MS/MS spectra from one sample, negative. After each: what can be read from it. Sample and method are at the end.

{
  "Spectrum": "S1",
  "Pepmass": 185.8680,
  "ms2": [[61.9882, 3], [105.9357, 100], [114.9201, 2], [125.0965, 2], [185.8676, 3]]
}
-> Likely inorganic or metal-containing ion. Estimated probability 0.80. RT = 534 s Collision energy 77.

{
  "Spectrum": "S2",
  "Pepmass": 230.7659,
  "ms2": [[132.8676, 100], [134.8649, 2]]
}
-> Likely inorganic or metal-containing ion. Estimated probability 0.80. RT = 538 s Collision energy 77.

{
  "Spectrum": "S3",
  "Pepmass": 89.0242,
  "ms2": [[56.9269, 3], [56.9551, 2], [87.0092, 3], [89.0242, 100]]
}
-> Likely formula C3H6O3 ([M-H]-, ion C3H5O3-). RT = 537 s Collision energy 77.

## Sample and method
Mass spectrometer: Thermo Q Exactive Orbitrap
Run type: pooled QC
Method: MS/MS negative mode
Sample: material: Cultured cells; chromatography: HILIC; SeQuant ZIC-pHILIC (150 x 4.2 mm, 5 um)
Study: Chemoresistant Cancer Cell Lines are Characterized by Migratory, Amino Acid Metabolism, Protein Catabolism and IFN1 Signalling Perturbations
